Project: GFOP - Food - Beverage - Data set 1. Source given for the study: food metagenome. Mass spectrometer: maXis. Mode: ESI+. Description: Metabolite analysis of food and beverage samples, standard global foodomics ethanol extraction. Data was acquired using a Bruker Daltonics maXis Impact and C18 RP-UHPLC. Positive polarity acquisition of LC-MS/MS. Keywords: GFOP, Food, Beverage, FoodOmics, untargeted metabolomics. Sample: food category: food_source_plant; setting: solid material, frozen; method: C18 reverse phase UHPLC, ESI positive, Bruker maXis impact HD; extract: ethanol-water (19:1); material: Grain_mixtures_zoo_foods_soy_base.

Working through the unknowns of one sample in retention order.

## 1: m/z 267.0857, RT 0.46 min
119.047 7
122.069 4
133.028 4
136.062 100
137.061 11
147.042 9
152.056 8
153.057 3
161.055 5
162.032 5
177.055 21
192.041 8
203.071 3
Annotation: Tentative composition C13H15O6+. A better scan would help confirm this. Much of the strong signal is not assigned to this ion.

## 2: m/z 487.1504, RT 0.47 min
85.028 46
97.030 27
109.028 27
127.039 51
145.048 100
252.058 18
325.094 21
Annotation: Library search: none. Formula: undetermined. Fragments with one fitting formula: 127.039 C6H7O3+, 85.028 C4H5O2+.

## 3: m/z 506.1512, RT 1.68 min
127.040 6
136.041 5
148.037 5
164.034 100 C8H6NO3+
165.036 15
182.045 16 C8H8NO4+
Annotation: Likely DIBOA + O-Hex-Hex, O=C1C(OC2OC(CO)C(OC3OC(CO)C(O)C(O)C3O)C(O)C2O)Oc2ccccc2N1O or a close isomer (C20H27NO14, [M+H]+). Class: Benzoxazines.
Possible structures for C20H27NO14 [M+H]+ (probability): DIBOA + O-Hex-Hex, O=C1C(OC2OC(CO)C(OC3OC(CO)C(O)C(O)C3O)C(O)C2O)Oc2ccccc2N1O (18%); O=C1C(OC2OC(COC3OC(CO)C(O)C(O)C3O)C(O)C(O)C2O)Oc2ccccc2N1O (in silico) (4%); something else (78%)
